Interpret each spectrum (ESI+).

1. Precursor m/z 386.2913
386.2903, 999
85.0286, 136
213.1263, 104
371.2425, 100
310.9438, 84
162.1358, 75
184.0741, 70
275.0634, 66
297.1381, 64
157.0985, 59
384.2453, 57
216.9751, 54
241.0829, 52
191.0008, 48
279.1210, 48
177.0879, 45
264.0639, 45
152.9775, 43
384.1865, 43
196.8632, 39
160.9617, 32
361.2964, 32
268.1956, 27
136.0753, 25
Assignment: Low-mass fragments fit 136.0753 C8H10NO+, 85.0286 C4H5O2+. Commonly read as 136.0753 (tyrosine immonium), though other structures fit. Retention time: 186 s.

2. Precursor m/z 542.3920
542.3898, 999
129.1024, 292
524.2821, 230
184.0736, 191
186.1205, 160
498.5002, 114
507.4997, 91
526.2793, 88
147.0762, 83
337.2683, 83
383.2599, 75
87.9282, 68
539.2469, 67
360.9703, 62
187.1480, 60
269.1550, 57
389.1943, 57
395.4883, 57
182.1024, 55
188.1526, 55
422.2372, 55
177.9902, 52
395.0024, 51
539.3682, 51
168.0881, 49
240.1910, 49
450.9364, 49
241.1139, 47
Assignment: Low-mass fragments fit 168.0881 C6H10N5O+, 147.0762 C5H11N2O3+, 129.1024 C6H13N2O+. Retention time: 186 s.

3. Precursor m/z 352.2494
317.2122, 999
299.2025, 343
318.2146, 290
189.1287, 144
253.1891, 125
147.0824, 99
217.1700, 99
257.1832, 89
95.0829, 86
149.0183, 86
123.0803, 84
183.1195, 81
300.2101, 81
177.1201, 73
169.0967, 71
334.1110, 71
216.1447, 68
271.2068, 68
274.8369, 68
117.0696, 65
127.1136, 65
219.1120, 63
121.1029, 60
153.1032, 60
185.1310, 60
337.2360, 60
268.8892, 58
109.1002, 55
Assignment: Losses from the precursor: H2O + NH3 to 317.2122. Ion formula probably C20H34NO4+. The call may need more than this one scan. Retention time: 193 s.

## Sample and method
Organism or sample type: Mus musculus
MS platform: Bruker impact HD (Q-TOF)
Study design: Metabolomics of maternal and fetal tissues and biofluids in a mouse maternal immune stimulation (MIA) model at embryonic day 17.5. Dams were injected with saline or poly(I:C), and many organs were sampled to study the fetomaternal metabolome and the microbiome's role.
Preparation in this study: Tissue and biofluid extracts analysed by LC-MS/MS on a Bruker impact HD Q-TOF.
Run details: time: embryonic day 17.5
Dataset: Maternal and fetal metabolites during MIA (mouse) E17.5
